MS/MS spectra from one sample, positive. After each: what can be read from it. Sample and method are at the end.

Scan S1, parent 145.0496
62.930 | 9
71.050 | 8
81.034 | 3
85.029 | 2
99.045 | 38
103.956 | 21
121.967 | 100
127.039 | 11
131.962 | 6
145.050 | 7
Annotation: Ion formula C6H9O4+; adduct and structure open. Much of the strong signal is not assigned to this ion. It comes off at 722 s.

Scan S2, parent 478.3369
60.045 | 78 = C2H6NO+
69.034 | 4 = C4H5O+
72.045 | 4
72.081 | 4 = C4H10N+
73.029 | 4
74.061 | 6 = C3H8NO+
85.029 | 7 = C4H5O2+
86.061 | 4
86.097 | 9 = C5H12N+
95.086 | 6 = C7H11+
102.055 | 11 = C4H8NO2+
104.071 | 6 = C4H10NO2+
109.102 | 5 = C8H13+
121.101 | 5 = C9H13+
188.093 | 8 = C8H14NO4+
204.086 | 5
206.103 | 10 = C8H16NO5+
220.919 | 3
224.113 | 13
280.264 | 18 = C18H34NO+
298.275 | 27 = C18H36NO2+
306.137 | 5
306.280 | 35
316.228 | 15
316.286 | 100 = C18H38NO3+
358.294 | 11
442.321 | 5
478.337 | 8 = precursor
Annotation: Tentatively the lipid HexCer 18:0;O2 (C24H47NO8, [M+H]+). Confidence 0.60. It comes off at 718 s.

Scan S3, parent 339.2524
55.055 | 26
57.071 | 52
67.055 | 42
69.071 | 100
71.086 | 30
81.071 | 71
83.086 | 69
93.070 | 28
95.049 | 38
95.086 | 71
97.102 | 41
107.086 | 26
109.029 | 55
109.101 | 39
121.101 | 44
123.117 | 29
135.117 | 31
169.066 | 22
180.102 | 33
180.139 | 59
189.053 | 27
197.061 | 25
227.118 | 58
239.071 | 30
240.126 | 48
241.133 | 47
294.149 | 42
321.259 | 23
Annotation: Tentative formulas, best first: C20H35O4+ (66% of fragment height). Top candidate: [M+H]+ of C20H34O4. Assuming C20H35O4+: assigned ions: 135.117 C10H15+, 123.117 C9H15+, 121.101 C9H13+, 109.101 C8H13+, 109.029 C6H5O2+, 107.086 C8H11+, 97.102 C7H13+, 95.086 C7H11+, 95.049 C6H7O+, 93.070 C7H9+, 83.086 C6H11+, 81.071 C6H9+, 71.086 C5H11+, 69.071 C5H9+, 67.055 C5H7+, 57.071 C4H9+, 55.055 C4H7+. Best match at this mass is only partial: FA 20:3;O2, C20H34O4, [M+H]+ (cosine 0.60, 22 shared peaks). It comes off at 719 s.

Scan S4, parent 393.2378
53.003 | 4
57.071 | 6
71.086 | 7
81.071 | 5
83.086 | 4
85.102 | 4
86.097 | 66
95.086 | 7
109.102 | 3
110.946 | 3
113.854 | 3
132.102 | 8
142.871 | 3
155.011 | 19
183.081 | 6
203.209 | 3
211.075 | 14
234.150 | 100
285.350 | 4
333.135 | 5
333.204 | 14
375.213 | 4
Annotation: By mass alone: 132.102 C6H14NO2+, 95.086 C7H11+, 86.097 C5H12N+, 81.071 C6H9+, 71.086 C5H11+, 57.071 C4H9+. Possible markers: 86.097 (leucine or isoleucine immonium). Tentative formulas, best first: C21H33N2O5+ (62% of fragment height). It comes off at 722 s.

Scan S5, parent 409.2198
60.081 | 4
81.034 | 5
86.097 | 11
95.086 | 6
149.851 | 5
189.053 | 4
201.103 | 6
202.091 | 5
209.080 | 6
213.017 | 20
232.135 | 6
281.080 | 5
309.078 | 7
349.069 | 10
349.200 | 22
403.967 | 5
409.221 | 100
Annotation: Mass differences fit C2H4O2 to 349.200. By mass alone: 95.086 C7H11+, 86.097 C5H12N+, 81.034 C5H5O+, 60.081 C3H10N+. Possible markers: 86.097 (leucine or isoleucine immonium). It comes off at 720 s.

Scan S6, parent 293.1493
55.055 | 27 = C4H7+
67.055 | 23 = C5H7+
69.070 | 30 = C5H9+
81.070 | 55 = C6H9+
83.086 | 28 = C6H11+
93.070 | 38 = C7H9+
95.086 | 50 = C7H11+
99.080 | 22 = C6H11O+
107.086 | 25 = C8H11+
109.101 | 45 = C8H13+
119.086 | 29 = C9H11+
121.101 | 25 = C9H13+
125.096 | 24 = C8H13O+
137.096 | 29 = C9H13O+
147.117 | 22 = C11H15+
149.097 | 35 = C10H13O+
151.112 | 60 = C10H15O+
156.023 | 33
163.112 | 21 = C11H15O+
168.101 | 26
173.107 | 33 = C11H13N2+
177.127 | 22 = C12H17O+
191.119 | 26 = C11H15N2O+
218.105 | 24
221.839 | 22
228.923 | 22
233.128 | 43
275.201 | 100
Annotation: Tentative composition C15H21N2O4+. This scan alone may not settle the call. Confidence 0.73. It comes off at 720 s.

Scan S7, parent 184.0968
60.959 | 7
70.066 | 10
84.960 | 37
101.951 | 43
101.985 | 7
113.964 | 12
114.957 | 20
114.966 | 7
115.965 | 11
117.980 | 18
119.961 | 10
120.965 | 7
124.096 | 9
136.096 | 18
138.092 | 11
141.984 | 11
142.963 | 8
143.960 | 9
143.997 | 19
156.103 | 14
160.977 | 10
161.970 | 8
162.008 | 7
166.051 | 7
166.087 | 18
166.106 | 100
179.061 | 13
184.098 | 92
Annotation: Tentative composition C9H14NO3+. It comes off at 721 s.

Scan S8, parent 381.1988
59.951 | 2
69.071 | 2 = C5H9+
86.098 | 2 = C5H12N+
109.029 | 2 = C6H5O2+
109.102 | 2 = C8H13+
123.119 | 2
135.118 | 2 = C10H15+
180.064 | 2 = C7H11NNaO3+
182.154 | 2 = C11H20NO+
210.186 | 2 = C13H24NO+
214.023 | 2
256.998 | 2
267.207 | 10 = C15H27N2O2+
268.093 | 2
279.062 | 2
289.190 | 8 = C15H26N2NaO2+
313.214 | 22 = C16H29N2O4+
335.195 | 35 = C16H28N2NaO4+
340.153 | 12
363.256 | 2
381.200 | 100 = precursor
Annotation: C17H30N2NaO6+; most likely C17H30N2O6 as [M+Na]+. No structure assigned. This ion alone may not settle the call. Confidence 0.77. It comes off at 722 s.

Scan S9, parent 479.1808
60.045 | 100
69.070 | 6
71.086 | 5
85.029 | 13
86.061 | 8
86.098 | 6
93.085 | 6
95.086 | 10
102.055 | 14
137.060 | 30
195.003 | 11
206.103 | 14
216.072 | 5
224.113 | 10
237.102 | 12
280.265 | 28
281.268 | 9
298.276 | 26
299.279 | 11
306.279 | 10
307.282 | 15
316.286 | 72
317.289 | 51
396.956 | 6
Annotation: By mass alone: 102.055 C4H8NO2+, 95.086 C7H11+, 86.061 C4H8NO+, 85.029 C4H5O2+, 71.086 C5H11+, 69.070 C5H9+, 60.045 C2H6NO+. It comes off at 719 s.

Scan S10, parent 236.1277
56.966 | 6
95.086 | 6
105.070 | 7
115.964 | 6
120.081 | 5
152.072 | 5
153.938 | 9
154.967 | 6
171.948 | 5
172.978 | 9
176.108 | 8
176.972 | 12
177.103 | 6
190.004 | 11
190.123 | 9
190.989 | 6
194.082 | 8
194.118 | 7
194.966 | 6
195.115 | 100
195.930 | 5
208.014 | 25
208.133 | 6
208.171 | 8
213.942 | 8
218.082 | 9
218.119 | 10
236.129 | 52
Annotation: Tentative composition C13H18NO3+. This ion alone may not settle the call. It comes off at 721 s.

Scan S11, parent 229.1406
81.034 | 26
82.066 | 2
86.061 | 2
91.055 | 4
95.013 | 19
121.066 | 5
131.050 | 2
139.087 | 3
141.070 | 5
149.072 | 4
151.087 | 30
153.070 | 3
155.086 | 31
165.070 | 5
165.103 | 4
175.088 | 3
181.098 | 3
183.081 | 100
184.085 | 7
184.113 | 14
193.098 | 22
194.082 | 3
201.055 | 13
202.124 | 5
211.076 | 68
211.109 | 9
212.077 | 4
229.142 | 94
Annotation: Unknown. It comes off at 721 s.

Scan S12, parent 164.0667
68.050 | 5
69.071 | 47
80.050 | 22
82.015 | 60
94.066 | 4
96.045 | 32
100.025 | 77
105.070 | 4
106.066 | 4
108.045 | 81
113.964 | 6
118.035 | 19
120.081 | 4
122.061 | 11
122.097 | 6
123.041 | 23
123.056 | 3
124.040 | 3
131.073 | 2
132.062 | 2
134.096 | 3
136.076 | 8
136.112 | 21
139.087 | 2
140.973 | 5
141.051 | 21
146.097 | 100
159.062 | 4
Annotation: By mass alone: 96.045 C5H6NO+. It comes off at 719 s.

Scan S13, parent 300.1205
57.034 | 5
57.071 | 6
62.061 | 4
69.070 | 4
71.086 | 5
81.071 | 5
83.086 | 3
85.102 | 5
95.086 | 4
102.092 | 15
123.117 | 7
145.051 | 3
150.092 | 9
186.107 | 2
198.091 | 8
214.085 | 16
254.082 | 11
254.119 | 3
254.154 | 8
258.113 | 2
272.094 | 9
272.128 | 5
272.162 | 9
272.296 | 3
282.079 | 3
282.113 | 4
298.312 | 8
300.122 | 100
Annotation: By mass alone: 150.092 C9H12NO+, 145.051 C6H9O4+, 123.117 C9H15+, 102.092 C5H12NO+, 95.086 C7H11+, 85.102 C6H13+, 83.086 C6H11+, 81.071 C6H9+, 71.086 C5H11+, 69.070 C5H9+, 62.061 C2H8NO+, 57.071 C4H9+, 57.034 C3H5O+. It comes off at 721 s.

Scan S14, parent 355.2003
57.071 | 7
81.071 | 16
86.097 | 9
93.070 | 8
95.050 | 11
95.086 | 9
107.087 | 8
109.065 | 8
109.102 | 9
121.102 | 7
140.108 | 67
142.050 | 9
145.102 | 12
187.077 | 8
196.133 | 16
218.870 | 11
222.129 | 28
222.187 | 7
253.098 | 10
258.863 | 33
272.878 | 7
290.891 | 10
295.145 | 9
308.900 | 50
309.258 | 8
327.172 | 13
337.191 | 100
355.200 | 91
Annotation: Mass differences fit H2O to 337.191. By mass alone: 145.102 C11H13+, 140.108 C8H14NO+, 121.102 C9H13+, 109.102 C8H13+, 109.065 C7H9O+, 95.086 C7H11+, 95.050 C6H7O+, 93.070 C7H9+, 81.071 C6H9+, 57.071 C4H9+. It comes off at 719 s.

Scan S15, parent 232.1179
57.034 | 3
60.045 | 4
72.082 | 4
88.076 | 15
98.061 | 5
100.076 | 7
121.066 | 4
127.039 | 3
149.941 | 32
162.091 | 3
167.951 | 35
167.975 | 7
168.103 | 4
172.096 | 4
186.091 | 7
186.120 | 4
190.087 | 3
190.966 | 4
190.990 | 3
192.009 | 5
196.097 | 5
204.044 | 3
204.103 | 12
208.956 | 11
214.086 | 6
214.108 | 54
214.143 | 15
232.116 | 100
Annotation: Mass differences fit H2O to 214.108, C5H8O4 to 100.076. By mass alone: 100.076 C5H10NO+, 98.061 C5H8NO+, 88.076 C4H10NO+, 60.045 C2H6NO+, 57.034 C3H5O+. It comes off at 723 s.

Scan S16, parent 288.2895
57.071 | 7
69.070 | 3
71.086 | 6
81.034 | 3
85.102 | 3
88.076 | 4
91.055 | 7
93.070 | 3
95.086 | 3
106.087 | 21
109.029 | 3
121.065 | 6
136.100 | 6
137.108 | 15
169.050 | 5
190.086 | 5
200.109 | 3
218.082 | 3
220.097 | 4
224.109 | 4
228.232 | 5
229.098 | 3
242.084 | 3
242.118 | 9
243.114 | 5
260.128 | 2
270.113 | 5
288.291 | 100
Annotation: Ion formula C17H38NO2+; adduct and structure open. It comes off at 720 s.

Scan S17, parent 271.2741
72.081 | 3
110.060 | 3
151.087 | 5
159.081 | 2
175.088 | 2
178.124 | 3
183.081 | 3
187.076 | 3
189.056 | 2
193.098 | 5
204.103 | 3
211.076 | 4
216.103 | 23
222.077 | 12
230.119 | 5
240.233 | 100 = C15H30NO+
241.236 | 7
244.170 | 4
254.248 | 15 = C16H32NO+
256.121 | 11
271.275 | 21 = precursor
Annotation: C16H35N2O+; most likely C16H34N2O as [M+H]+. No structure assigned. Confidence 0.84. It comes off at 720 s.

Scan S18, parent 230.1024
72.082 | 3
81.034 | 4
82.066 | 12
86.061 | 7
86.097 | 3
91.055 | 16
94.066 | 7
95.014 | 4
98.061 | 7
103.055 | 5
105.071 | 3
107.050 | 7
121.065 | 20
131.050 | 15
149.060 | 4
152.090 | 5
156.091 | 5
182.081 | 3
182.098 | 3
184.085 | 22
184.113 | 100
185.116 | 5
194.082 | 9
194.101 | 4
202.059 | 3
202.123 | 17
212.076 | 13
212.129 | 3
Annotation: Ion formula C10H16NO5+; adduct and structure open. This scan alone may not settle the call. It comes off at 721 s.

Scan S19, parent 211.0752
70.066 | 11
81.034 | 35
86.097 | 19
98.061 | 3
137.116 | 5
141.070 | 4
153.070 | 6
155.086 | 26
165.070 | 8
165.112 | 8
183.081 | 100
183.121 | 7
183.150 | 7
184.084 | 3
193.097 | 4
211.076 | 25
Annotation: Mass differences fit CO to 183.081. By mass alone: 155.086 C12H11+, 86.097 C5H12N+, 81.034 C5H5O+, 70.066 C4H8N+. Possible markers: 86.097 (leucine or isoleucine immonium). It comes off at 718 s.

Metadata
Source given for the study: cereal vinegar sediment (food)
Acquired on: Q Exactive HF-X
Method: positive mode, HSS T3, Q Exactive HF-X
Material: cereal vinegar sediment
Extract: 80% methanol
Data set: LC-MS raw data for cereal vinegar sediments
